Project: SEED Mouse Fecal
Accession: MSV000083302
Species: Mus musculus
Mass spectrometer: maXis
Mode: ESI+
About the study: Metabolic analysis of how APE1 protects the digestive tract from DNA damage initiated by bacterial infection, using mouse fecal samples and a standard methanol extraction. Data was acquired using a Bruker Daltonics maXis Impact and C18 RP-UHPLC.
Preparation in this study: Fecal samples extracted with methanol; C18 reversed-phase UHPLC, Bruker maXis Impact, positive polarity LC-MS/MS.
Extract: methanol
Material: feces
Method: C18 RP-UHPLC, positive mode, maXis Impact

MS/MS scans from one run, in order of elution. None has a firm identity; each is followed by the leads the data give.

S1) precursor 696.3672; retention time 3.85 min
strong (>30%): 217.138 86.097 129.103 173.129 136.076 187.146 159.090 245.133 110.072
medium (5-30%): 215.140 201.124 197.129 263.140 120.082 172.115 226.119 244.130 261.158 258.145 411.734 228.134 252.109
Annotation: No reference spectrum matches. Formula: undetermined. By mass alone: 86.097 C5H12N+. Possible markers: 86.097 (leucine or isoleucine immonium).

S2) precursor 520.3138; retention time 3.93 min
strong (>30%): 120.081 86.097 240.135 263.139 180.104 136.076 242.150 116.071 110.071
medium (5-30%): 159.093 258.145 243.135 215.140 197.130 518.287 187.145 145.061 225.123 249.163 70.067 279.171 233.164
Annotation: Ion formula probably C26H42N5O6+. Another ion of the same compound would help confirm this.
Peak assignments: 70.067 C4H8N+ | 86.097 C5H12N+ | 110.071 C5H8N3+ | 116.071 C5H10NO2+ | 120.081 C8H10N+ | 136.076 C8H10NO+ | 145.061 C5H9N2O3+ | 159.093 C10H11N2+ | 180.104 C10H14NO2+ | 187.145 C9H19N2O2+ | 197.130 C10H17N2O2+ | 215.140 C10H19N2O3+ | 225.123 C11H17N2O3+ | 240.135 C11H18N3O3+ | 242.150 C11H20N3O3+ | 243.135 C11H19N2O4+ | 258.145 C11H20N3O4+

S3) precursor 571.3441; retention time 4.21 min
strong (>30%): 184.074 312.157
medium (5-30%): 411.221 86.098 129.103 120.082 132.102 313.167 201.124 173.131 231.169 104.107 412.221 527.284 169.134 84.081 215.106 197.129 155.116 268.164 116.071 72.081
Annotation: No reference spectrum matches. Formula: undetermined. By mass alone: 116.071 C5H10NO2+, 104.107 C5H14NO+, 86.098 C5H12N+, 84.081 C5H10N+, 72.081 C4H10N+. Possible markers: 104.107 (choline).

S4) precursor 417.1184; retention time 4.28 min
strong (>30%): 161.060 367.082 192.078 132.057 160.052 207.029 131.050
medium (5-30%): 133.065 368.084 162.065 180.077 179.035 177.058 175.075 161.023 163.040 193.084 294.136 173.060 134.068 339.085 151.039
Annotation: Tentatively Cleomiscosin C, COc1cc(C2Oc3c(OC)cc4ccc(=O)oc4c3OC2CO)cc(OC)c1O or a related isomer (C21H20O9, [M+H]+). Likely class: Coumarinolignans.
Structure candidates for C21H20O9 [M+H]+, most likely first: Cleomiscosin C, COc1cc(C2Oc3c(OC)cc4ccc(=O)oc4c3OC2CO)cc(OC)c1O (43%) | Clemiscosin D, COc1cc(C2Oc3c(c(OC)cc4ccc(=O)oc34)OC2CO)cc(OC)c1O (20%) | COc1cc2ccc(=O)oc2c2c1OC(CO)C(c1ccc(O)c(OC)c1OC)O2 (3%) | not listed (34%)
Peak assignments: 131.050 C9H7O+ | 133.065 C9H9O+ | 151.039 C8H7O3+ | 161.023 C9H5O3+ | 161.060 C10H9O2+ | 163.040 C9H7O3+ | 173.060 C11H9O2+ | 175.075 C11H11O2+ | 179.035 C9H7O4+ | 207.029 C10H7O5+ | 339.085 C19H15O6+ (C2H6O3 lost) | 367.082 C20H15O7+ (CH6O2 lost)

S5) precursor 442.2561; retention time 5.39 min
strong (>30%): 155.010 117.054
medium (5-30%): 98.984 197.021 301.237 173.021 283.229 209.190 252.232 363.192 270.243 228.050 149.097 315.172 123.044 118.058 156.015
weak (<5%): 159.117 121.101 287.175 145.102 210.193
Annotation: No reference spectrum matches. Candidate ion formulas, none certain: C19H41NO8P+ (97% of fragment height). Precursor loses C2H8NO4P to 301.237. By mass alone: 117.054 C5H9O3+.

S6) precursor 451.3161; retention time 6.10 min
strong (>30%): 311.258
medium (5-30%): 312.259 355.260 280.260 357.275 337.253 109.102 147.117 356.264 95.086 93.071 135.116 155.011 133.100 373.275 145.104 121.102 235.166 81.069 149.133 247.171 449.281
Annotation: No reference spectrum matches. Candidate ion formulas, none certain: C25H43N2O5+ (90% of fragment height). By mass alone: 121.102 C9H13+, 93.071 C7H9+.

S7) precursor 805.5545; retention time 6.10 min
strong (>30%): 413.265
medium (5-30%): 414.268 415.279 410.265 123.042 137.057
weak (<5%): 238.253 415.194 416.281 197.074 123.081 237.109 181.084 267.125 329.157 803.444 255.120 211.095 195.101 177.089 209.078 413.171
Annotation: Ion formula probably C48H78NaO8+. Another ion of the same compound would help confirm this.
Peak assignments: 123.042 C5H8NaO2+ | 137.057 C6H10NaO2+ | 415.194 C27H27O4+ | 415.279 C24H40NaO4+

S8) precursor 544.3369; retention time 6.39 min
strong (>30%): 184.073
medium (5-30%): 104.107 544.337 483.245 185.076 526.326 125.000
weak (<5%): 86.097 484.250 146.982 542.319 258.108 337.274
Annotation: Likely the lipid LPC 20:4 (C28H50NO7P, [M+H]+).
Peak assignments: 86.097 C5H12N+ | 104.107 C5H14NO+ | 125.000 C2H6O4P+ | 184.073 C5H15NO4P+ | 526.326 C28H49NO6P+ (H2O lost) | 544.337 precursor
